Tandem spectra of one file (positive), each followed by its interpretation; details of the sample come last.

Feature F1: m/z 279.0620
219.0593:100[C11H11N2OS+ (C2H4S lost)] 102.0375:17[C4H8NS+ (C9H7NOS lost)] 178.0323:16[C9H8NOS+ (C4H7NS lost)] 220.0623:16 189.0485:15[C10H9N2S+ (C3H6OS lost)] 190.0332:7[C10H8NOS+ (C3H7NS lost)] 279.0631:5[precursor] 100.0217:5[C4H6NS+ (C9H9NOS lost)] 222.0044:5[C10H8NOS2+ (C3H7N lost)] 128.0531:4 221.0557:3 191.0398:3 83.0607:2 213.9245:2 236.0205:2 120.0455:2
ID: Likely formula C13H14N2OS2 ([M+H]+, ion C13H15N2OS2+). Confidence 0.88. It comes off at 12.1 min.

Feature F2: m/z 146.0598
118.0654:100[C8H8N+ (CO lost)] 91.0544:76[C7H7+ (C2HNO lost)] 117.0577:18[C8H7N+•] 81.0699:13 124.0151:10 119.0684:10 122.0201:9 104.0088:8 56.9649:7 80.9925:6 79.0542:6[C6H7+ (C3HNO lost)] 84.9592:6 62.9820:5 106.0040:4 92.0588:3 64.9779:3 99.0045:3 109.0642:3 60.9857:2 90.9880:2
ID: Ion formula C9H8NO+; adduct and structure open. Likely class: Indoles and derivatives. This scan alone may not settle the call. Confidence 0.98. It comes off at 11.6 min.

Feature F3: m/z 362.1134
225.0662:100[C13H9N2O2+ (C7H7NO2 lost)] 243.0769:63[C13H11N2O3+ (C7H5NO lost)] 207.0559:27[C13H7N2O+ (C7H9NO3 lost)] 316.1452:20 226.0696:16 316.1091:12[C19H14N3O2+ (CH2O2 lost)] 188.0712:8[C11H10NO2+ (C9H6N2O2 lost)] 244.0805:8 317.1483:6 179.0611:6[C12H7N2+ (C8H9NO4 lost)] 144.0821:5 334.1195:5[C19H16N3O3+ (CO lost)] 174.0558:5[C10H8NO2+ (C10H8N2O2 lost)] 208.0592:5 288.1126:5[C18H14N3O+ (C2H2O3 lost)] 342.1242:4 259.1236:4[C18H15N2+ (C2HNO4 lost)] 183.0919:3 338.9100:3 130.0654:3 287.1051:3 225.1010:3 146.0616:3 317.1132:3 344.1392:3 300.1143:2 144.0444:2 180.0652:2
ID: Best ion formula, uncertain: C20H16N3O4+. Confidence 0.56. It comes off at 11.1 min.

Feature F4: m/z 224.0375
178.0325:100[C9H8NOS+ (CH2O2 lost)] 120.0447:93[C7H6NO+ (C3H4O2S lost)] 208.0434:65 190.0328:19 179.0370:11 89.0056:7[C3H5OS+ (C7H5NO2 lost)] 209.0462:6 196.0997:5 121.0485:4 206.0270:4[C10H8NO2S+ (H2O lost)] 150.0375:3 61.0109:3 70.9953:3
ID: [M+H]+ of C10H9NO3S; a weak lead is Dihydroaeruginoic acid, O=C(O)C1CSC(c2ccccc2O)=N1 or something close to it. Likely class: Carboxylic acids and derivatives. Confidence 0.54. It comes off at 12.2 min.
Chance of each structure for C10H9NO3S [M+H]+: Dihydroaeruginoic acid, O=C(O)C1CSC(c2ccccc2O)=N1 (30%); O=C(O)C1CSC(c2ccc(O)cc2)=N1 (4%); something else (66%)

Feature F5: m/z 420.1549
241.0980:100[C14H13N2O2+ (C9H9NO3 lost)] 283.1086:32[C16H15N2O3+ (C7H7NO2 lost)] 242.1009:17 223.0878:12[C14H11N2O+ (C9H11NO4 lost)] 289.0103:8 284.1126:5 195.0918:4[C13H11N2+] 255.1137:2
ID: Best ion formula, uncertain: C23H22N3O5+. Confidence 0.80. It comes off at 12.0 min.

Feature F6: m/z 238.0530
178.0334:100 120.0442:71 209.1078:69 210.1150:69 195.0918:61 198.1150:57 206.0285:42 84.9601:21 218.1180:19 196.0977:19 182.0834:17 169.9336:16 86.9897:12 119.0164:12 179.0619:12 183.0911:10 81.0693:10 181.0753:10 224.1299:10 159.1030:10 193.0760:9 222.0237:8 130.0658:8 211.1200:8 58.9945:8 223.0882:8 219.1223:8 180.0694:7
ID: [M+H]+ of C11H11NO3S; a weak lead is COC(=O)C1CSC(c2ccccc2O)=N1 or something close to it. Some main peaks are unassigned, so the spectrum may be mixed. It comes off at 12.1 min.

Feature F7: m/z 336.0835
172.0430:100[C7H10NO2S+ (C8H8N2S lost)] 131.0607:86[C8H7N2+] 206.0311:33[C7H12NO2S2+ (C8H6N2 lost)] 165.0482:12[C8H9N2S+ (C7H9NO2S lost)] 173.0457:11 336.0848:7[precursor] 132.0640:7 174.0390:5 128.0530:4[C6H10NS+] 144.0476:3 207.0333:3 146.0273:2 208.0257:2 160.0436:2
ID: Best ion formula, uncertain: C15H18N3O2S2+. Confidence 0.53. It comes off at 11.3 min.

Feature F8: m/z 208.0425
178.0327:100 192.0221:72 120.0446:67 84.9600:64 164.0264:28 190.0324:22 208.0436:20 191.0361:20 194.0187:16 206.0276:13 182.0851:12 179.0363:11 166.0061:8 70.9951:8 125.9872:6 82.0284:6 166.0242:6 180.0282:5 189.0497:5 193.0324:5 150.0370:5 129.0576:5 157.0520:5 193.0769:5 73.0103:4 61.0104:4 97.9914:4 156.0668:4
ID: Likely formula C10H9NO2S ([M+H]+, ion C10H10NO2S+). It comes off at 11.6 min.

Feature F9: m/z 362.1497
225.0662:100[C13H9N2O2+ (C8H11NO lost)] 188.0710:73[C11H10NO2+ (C10H10N2O lost)] 243.0774:48[C13H11N2O3+ (C8H9N lost)] 316.1453:44[C20H18N3O+ (CH2O2 lost)] 259.1227:39[C18H15N2+ (C3H5NO3 lost)] 174.0553:33[C10H8NO2+ (C11H12N2O lost)] 207.0551:32[C13H7N2O+ (C8H13NO2 lost)] 144.0815:26[C10H10N+] 146.0602:22[C9H8NO+] 316.1091:19[C19H14N3O2+ (C2H6O lost)] 342.1239:15 226.0694:14 317.1485:12 130.0661:10[C9H8N+] 225.1028:9[C14H13N2O+ (C7H7NO2 lost)] 334.1183:9[C19H16N3O3+ (C2H4 lost)] 118.0656:8[C8H8N+] 189.0735:8 260.1270:7 288.1156:7 244.0802:6 144.0446:6[C9H6NO+] 317.1105:6 132.0814:5[C9H10N+] 175.0583:5 185.0712:5[C11H9N2O+ (C10H11NO2 lost)] 183.0920:5[C12H11N2+ (C9H9NO3 lost)] 217.0961:4
ID: Likely formula C21H19N3O3 ([M+H]+, ion C21H20N3O3+). This scan alone may not settle the call. Confidence 0.92. It comes off at 11.2 min.
Chance of each structure for C21H19N3O3 [M+H]+: Indole-3-acetyl-L-tryptophan, O=C(Cc1c[nH]c2ccccc12)NC(Cc1c[nH]c2ccccc12)C(=O)O (15%); O=C(CNC(Cc1c[nH]c2ccccc12)C(=O)O)c1c[nH]c2ccccc12 (in silico) (6%); something else (79%)

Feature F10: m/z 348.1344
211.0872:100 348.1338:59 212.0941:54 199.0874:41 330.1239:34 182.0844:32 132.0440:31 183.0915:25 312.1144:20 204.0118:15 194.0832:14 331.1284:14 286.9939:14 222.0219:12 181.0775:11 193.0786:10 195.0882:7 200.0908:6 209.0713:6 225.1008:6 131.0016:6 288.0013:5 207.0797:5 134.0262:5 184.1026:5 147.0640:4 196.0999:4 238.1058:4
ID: Formula candidates: C17H19FN3O4+, score 0.76. The first would be C17H18FN3O4 as [M+H]+. Assuming C17H19FN3O4+: main product ions: 312.1144 C17H15FN3O2+, 209.0713 C13H9N2O+, 194.0832 C7H13FNO4+, 183.0915 C12H11N2+, 181.0775 C9H10FN2O+, 132.0440 C8H6NO+. Losses from the precursor: H2O to 330.1239, 2 H2O to 312.1144. It comes off at 11.3 min.

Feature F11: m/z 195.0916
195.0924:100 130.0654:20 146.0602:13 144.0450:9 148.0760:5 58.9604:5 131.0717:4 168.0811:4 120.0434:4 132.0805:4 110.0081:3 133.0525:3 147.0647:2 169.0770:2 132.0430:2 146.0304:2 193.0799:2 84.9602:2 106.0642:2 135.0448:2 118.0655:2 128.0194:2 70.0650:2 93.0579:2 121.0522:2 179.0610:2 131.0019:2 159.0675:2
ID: Best ion formula, uncertain: C13H11N2+. It comes off at 11.9 min.

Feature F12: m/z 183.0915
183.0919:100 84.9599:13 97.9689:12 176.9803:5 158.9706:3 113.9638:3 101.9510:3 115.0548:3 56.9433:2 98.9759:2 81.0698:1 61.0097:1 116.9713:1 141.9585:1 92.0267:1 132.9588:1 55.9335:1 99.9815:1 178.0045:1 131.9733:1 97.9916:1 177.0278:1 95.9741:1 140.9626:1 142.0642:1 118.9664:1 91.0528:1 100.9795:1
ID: Best ion formula, uncertain: C12H11N2+. The call may need more than this one scan. It comes off at 12.1 min.

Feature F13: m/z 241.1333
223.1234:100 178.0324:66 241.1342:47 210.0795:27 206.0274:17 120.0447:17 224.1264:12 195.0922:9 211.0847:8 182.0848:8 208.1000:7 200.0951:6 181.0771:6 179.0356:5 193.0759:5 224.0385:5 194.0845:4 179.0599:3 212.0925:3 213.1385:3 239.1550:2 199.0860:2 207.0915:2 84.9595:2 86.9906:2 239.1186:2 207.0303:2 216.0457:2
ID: Likely formula C15H16N2O ([M+H]+, ion C15H17N2O+). It comes off at 11.3 min.

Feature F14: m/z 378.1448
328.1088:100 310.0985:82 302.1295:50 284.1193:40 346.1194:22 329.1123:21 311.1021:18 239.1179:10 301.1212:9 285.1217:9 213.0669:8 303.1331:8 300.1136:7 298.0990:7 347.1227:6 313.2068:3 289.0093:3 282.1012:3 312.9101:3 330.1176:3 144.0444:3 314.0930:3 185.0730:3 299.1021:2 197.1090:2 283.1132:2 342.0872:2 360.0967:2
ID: Formula candidates: C21H20N3O4+, score 0.21. Losses from the precursor: CH4O to 346.1194. It comes off at 11.7 min.

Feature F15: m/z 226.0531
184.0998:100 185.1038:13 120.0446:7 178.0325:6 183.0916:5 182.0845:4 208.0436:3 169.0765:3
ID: Ion formula C10H12NO3S+; adduct and structure open. This scan alone may not settle the call. Some main peaks are unassigned, so the spectrum may be mixed. It comes off at 11.3 min.

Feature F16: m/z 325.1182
160.0762:100[C10H10NO+ (C8H7NO3 lost)] 148.0397:58[C8H6NO2+ (C10H11NO2 lost)] 289.0977:28[C18H13N2O2+ (2 H2O lost)] 325.1195:22[precursor] 310.1348:15 261.1030:10[C17H13N2O+ (CH2O2 + H2O lost)] 161.0797:9 197.0716:8[C12H9N2O+ (C6H8O3 lost)] 307.1086:7[C18H15N2O3+ (H2O lost)] 290.1024:6 142.0653:6[C10H8N+ (C8H9NO4 lost)] 149.0426:5 199.0872:5[C12H11N2O+ (C6H6O3 lost)] 120.0451:5[C7H6NO+] 130.0657:4 130.0295:4 198.0792:3 233.1067:3 190.0331:3 279.0815:2 311.1375:2 262.1060:2 263.9057:2
ID: Likely formula C18H16N2O4 ([M+H]+, ion C18H17N2O4+). Confidence 0.87. It comes off at 11.9 min.

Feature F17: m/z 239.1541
239.1547:100[precursor] 195.0922:65[C13H11N2+ (C3H8 lost)] 178.0325:27 210.1153:12[C14H14N2+•] 132.0451:10 196.0958:8 237.1394:5 198.1148:5 120.0437:5 206.0270:4 182.0853:4 224.0381:4 211.1212:4 223.1217:3 207.0328:2 183.0911:2 133.0487:2 209.1088:2 150.0543:2 193.0774:2 224.1311:2 194.0276:2 58.9949:1 222.0216:1 179.0349:1
ID: Best ion formula, uncertain: C16H19N2+. Confidence 0.84. It comes off at 11.5 min.

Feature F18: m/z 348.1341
211.0870:100[C13H11N2O+ (C7H7NO2 lost)] 193.0764:48[C13H9N2+ (C7H9NO3 lost)] 182.0843:23[C12H10N2+•] 212.0904:17 194.0797:7 183.0898:5 181.0764:2 192.0687:2
ID: Best ion formula, uncertain: C20H18N3O3+. Confidence 0.81. It comes off at 11.7 min.

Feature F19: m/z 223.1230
184.0999:100[C12H12N2+•] 183.0920:18[C12H11N2+ (C3H4 lost)] 182.0840:17[C12H10N2+•] 223.1234:16[precursor] 178.0328:16 169.0764:14[C11H9N2+ (C4H6 lost)] 120.0446:13 208.0435:10 211.1237:9 166.0659:5[C12H8N+ (C3H7N lost)] 181.0771:3 195.0926:3 185.1078:2 210.1150:2
ID: Best ion formula, uncertain: C15H15N2+. Another ion of the same compound would help confirm this. Confidence 0.77. It comes off at 11.3 min.

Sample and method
Source: Pseudomonas protegens
Mass spectrometer: maXis
Preparation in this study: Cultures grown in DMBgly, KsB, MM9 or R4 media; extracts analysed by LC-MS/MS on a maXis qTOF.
Run details: medium: DMBgly; strain: Pf5
Project: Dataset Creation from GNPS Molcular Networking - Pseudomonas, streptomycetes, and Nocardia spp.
Keywords: paired omics, Pseudomonas, Nocardia, Streptomycetes
